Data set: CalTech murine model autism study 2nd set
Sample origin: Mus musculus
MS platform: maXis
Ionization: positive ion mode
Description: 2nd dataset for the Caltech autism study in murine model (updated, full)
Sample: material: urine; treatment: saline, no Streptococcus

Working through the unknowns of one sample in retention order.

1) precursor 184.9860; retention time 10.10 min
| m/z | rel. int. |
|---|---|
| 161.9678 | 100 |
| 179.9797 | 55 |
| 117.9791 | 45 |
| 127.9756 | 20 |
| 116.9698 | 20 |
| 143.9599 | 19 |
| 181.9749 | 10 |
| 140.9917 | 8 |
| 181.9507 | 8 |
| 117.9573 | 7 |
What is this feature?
Reads as inorganic or metal-containing ion. Estimated probability 0.80.

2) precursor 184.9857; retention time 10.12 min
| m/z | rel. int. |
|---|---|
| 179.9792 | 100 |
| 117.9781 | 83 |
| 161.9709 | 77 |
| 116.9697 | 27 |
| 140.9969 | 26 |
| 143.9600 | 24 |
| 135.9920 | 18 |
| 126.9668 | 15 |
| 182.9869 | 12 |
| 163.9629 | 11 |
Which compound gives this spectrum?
Reads as inorganic or metal-containing ion. Estimated probability 0.80.

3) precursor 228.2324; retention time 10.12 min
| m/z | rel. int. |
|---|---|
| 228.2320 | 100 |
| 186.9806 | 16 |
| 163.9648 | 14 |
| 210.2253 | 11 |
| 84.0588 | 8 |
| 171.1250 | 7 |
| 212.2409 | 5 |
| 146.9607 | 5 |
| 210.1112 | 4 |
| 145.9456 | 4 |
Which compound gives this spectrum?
The ion is C14H30NO+. A better scan would help confirm this.

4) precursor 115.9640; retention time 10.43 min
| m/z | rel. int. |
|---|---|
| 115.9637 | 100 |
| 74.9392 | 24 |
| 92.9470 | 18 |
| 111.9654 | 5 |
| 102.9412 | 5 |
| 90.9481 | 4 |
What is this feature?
Reads as inorganic or metal-containing ion. A better scan would help confirm this. Estimated probability 0.73.

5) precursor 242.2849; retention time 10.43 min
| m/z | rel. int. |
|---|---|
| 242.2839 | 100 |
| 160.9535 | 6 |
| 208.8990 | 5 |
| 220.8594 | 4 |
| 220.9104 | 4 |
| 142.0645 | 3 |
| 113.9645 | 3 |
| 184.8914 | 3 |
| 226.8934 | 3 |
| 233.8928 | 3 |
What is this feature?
Ion formula probably C16H36N+.

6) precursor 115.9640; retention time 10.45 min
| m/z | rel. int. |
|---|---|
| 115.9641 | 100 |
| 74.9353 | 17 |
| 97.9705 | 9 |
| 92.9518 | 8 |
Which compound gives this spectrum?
Reads as inorganic or metal-containing ion. A better scan would help confirm this. Estimated probability 0.78.

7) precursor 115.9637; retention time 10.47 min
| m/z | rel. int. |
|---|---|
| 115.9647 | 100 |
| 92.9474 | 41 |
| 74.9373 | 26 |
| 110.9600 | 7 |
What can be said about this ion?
Reads as inorganic or metal-containing ion. Estimated probability 0.80.

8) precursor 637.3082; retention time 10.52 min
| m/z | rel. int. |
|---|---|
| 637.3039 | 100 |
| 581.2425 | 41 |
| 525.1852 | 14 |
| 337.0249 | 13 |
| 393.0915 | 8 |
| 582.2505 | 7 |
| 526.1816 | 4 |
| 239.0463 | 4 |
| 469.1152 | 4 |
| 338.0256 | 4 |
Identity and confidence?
Ion formula probably C33H51O8P2+. Estimated probability 0.58.
Candidates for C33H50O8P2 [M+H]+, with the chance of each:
  CC(C)(C)c1ccc(OP2(=O)OCC3(CO2)COP(=O)(Oc2ccc(C(C)(C)C)cc2C(C)(C)C)OC3)c(C(C)(C)C)c1 (27%)
  other (73%)
Peak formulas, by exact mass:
  469.1152 C21H27O8P2+
  525.1852 C25H35O8P2+
  581.2425 C29H43O8P2+ (C4H8 lost)
  582.2505 C29H44O8P2+•
  637.3039 C33H51O8P2+ precursor

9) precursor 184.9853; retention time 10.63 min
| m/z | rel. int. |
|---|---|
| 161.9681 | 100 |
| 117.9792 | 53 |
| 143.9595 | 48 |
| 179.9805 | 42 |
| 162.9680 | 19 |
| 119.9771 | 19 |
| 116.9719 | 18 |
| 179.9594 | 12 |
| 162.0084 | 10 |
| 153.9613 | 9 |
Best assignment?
Reads as inorganic or metal-containing ion. Estimated probability 0.80.

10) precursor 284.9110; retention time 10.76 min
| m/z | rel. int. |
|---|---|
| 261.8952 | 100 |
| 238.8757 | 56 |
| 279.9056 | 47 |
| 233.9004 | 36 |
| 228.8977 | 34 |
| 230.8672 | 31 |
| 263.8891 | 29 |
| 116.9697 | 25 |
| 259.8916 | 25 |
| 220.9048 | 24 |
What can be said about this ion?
No annotation.

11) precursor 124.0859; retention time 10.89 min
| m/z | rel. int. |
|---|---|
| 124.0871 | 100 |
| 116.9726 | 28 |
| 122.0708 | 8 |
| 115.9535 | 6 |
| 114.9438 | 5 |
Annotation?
Reads as inorganic or metal-containing ion. A better scan would help confirm this. Estimated probability 0.61.

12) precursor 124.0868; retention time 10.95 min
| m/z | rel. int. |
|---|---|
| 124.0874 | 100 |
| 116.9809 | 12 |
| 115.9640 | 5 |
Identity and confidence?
The ion is C6H10N3+. A better scan would help confirm this.

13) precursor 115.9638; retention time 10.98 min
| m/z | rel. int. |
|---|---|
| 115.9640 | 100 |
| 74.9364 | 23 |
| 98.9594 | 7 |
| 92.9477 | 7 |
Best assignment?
Reads as inorganic or metal-containing ion. A better scan would help confirm this. Estimated probability 0.78.

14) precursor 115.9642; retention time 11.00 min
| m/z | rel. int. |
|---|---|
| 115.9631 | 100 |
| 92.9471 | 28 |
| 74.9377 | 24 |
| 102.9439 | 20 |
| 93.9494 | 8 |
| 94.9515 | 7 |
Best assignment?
Reads as inorganic or metal-containing ion. A better scan would help confirm this. Estimated probability 0.70.

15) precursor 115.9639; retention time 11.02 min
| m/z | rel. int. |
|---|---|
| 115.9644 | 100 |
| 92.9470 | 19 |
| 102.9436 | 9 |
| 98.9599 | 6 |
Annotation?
Reads as inorganic or metal-containing ion. Estimated probability 0.80.

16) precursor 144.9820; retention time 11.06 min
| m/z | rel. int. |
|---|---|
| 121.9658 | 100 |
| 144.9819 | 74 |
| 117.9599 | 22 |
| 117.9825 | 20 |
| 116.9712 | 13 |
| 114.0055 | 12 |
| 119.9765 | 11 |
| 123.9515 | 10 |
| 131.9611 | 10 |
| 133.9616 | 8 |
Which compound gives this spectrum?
Reads as inorganic or metal-containing ion. Estimated probability 0.80.

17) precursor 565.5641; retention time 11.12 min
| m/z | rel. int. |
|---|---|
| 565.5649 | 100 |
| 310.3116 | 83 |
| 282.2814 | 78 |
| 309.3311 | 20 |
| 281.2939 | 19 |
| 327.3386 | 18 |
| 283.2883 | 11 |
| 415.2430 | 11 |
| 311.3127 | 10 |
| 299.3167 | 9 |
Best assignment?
Ion formula probably C36H73N2O2+. A better scan would help confirm this. Estimated probability 0.82.
Candidates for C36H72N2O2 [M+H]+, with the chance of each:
  N-[2-(hexadecanoylamino)ethyl]octadecanamide, CCCCCCCCCCCCCCCCCC(=O)NCCNC(=O)CCCCCCCCCCCCCCC (15%)
  N-[4-(hexadecanoylamino)butyl]hexadecanamide, CCCCCCCCCCCCCCCC(=O)NCCCCNC(=O)CCCCCCCCCCCCCCC (7%)
  other (78%)
Peak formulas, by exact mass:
  281.2939 C18H37N2+
  282.2814 C18H36NO+
  310.3116 C20H40NO+
  327.3386 C20H43N2O+
  565.5649 C36H73N2O2+ precursor

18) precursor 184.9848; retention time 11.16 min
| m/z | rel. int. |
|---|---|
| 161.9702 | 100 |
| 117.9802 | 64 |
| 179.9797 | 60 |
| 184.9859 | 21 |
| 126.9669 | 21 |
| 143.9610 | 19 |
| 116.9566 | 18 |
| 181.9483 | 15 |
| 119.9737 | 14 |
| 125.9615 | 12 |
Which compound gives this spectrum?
Reads as inorganic or metal-containing ion. Estimated probability 0.80.

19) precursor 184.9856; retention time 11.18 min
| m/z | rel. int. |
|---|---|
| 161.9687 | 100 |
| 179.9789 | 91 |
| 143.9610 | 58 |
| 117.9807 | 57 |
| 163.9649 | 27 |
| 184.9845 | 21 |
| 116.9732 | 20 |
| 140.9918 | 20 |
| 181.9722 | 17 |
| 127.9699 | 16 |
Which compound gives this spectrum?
Reads as inorganic or metal-containing ion. Estimated probability 0.80.

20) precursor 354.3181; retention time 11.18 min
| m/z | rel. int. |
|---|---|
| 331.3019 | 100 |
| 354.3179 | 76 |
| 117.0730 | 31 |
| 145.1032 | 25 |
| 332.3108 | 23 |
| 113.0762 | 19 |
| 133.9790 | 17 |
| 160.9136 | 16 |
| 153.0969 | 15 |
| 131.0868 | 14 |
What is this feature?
Unknown.

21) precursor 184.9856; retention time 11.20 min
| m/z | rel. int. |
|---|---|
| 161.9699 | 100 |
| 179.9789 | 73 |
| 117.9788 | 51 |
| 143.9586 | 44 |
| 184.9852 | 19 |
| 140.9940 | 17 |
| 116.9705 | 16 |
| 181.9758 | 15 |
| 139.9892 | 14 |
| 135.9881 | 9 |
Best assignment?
Reads as inorganic or metal-containing ion. Estimated probability 0.80.

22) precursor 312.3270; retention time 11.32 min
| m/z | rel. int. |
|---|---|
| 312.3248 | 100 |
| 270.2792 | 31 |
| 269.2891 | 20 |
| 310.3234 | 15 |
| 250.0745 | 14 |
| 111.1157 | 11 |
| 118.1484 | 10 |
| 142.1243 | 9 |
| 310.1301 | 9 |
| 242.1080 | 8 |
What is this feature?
Ion formula probably C20H42NO+. A better scan would help confirm this.

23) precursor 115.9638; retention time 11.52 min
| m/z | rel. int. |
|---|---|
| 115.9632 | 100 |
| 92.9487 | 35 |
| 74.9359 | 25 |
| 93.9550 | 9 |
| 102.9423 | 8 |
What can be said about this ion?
Reads as inorganic or metal-containing ion. Estimated probability 0.80.

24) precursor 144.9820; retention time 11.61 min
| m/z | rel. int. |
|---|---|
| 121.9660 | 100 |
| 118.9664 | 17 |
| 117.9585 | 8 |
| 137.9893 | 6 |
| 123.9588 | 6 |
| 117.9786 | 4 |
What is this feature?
Reads as inorganic or metal-containing ion. Estimated probability 0.80.

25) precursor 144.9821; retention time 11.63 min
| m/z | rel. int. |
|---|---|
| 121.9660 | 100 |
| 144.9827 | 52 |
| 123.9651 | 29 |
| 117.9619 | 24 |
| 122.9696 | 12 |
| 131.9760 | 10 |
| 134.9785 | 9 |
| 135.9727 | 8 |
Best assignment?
Reads as inorganic or metal-containing ion. Estimated probability 0.80.

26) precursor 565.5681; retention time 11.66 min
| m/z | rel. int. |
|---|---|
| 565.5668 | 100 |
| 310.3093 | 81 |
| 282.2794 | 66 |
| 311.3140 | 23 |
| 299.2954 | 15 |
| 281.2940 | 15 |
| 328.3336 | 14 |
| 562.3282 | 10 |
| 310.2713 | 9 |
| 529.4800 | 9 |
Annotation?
Ion formula probably C36H73N2O2+. Estimated probability 0.63.
Candidates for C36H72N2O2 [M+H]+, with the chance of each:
  N-[2-(hexadecanoylamino)ethyl]octadecanamide, CCCCCCCCCCCCCCCCCC(=O)NCCNC(=O)CCCCCCCCCCCCCCC (20%)
  N-[4-(hexadecanoylamino)butyl]hexadecanamide, CCCCCCCCCCCCCCCC(=O)NCCCCNC(=O)CCCCCCCCCCCCCCC (10%)
  other (70%)
Peak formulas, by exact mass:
  281.2940 C18H37N2+
  282.2794 C18H36NO+
  299.2954 C19H39O2+
  310.3093 C20H40NO+
  565.5668 C36H73N2O2+ precursor

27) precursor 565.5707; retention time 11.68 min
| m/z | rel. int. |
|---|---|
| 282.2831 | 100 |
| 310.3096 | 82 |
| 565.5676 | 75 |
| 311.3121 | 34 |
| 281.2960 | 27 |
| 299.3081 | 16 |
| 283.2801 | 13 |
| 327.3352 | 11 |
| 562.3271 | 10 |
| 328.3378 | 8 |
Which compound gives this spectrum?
The ion is C36H73N2O2+. A better scan would help confirm this.

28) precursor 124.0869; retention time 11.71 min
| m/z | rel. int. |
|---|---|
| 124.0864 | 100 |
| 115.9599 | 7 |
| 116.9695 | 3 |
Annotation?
Ion formula probably C6H10N3+. A better scan would help confirm this.

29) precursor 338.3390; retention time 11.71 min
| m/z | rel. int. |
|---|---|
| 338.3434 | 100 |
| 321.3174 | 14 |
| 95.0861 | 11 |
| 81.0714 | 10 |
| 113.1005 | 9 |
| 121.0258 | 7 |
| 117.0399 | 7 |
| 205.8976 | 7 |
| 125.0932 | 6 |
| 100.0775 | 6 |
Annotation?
Unknown.

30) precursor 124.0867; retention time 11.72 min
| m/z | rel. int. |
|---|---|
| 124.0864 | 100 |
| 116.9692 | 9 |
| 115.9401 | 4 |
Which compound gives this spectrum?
Ion formula probably C6H10N3+. A better scan would help confirm this.

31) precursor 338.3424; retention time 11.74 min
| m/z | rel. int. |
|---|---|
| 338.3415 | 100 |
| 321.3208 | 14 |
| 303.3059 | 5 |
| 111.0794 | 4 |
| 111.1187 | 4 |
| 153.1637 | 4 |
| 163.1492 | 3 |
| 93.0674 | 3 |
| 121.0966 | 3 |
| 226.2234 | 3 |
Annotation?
Ion formula probably C22H44NO+.

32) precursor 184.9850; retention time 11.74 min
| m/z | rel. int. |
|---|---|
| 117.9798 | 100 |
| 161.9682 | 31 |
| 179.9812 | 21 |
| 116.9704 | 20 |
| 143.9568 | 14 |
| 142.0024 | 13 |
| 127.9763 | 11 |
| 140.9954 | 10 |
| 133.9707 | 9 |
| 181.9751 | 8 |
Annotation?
Reads as inorganic or metal-containing ion. Estimated probability 0.80.

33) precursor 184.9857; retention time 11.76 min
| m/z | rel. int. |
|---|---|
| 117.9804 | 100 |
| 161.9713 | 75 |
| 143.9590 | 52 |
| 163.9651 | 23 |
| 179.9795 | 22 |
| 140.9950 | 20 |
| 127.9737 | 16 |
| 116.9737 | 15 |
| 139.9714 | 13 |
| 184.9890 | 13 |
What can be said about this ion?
Reads as inorganic or metal-containing ion. Estimated probability 0.80.

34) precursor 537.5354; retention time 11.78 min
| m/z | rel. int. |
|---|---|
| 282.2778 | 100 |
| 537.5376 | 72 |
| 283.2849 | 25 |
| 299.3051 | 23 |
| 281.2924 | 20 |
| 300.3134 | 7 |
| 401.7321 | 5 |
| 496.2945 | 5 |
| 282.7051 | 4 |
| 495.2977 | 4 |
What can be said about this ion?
Likely formula C34H68N2O2 ([M+H]+, ion C34H69N2O2+). A better scan would help confirm this. Estimated probability 0.73.
Candidates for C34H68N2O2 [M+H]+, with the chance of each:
  N-[2-(hexadecanoylamino)ethyl]hexadecanamide, CCCCCCCCCCCCCCCC(=O)NCCNC(=O)CCCCCCCCCCCCCCC (26%)
  2-hexyl-N-[2-(2-hexyldecanoylamino)ethyl]decanamide, CCCCCCCCC(CCCCCC)C(=O)NCCNC(=O)C(CCCCCC)CCCCCCCC (4%)
  other (70%)
Peak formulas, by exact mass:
  282.2778 C18H36NO+
  299.3051 C18H39N2O+
  537.5376 C34H69N2O2+ precursor
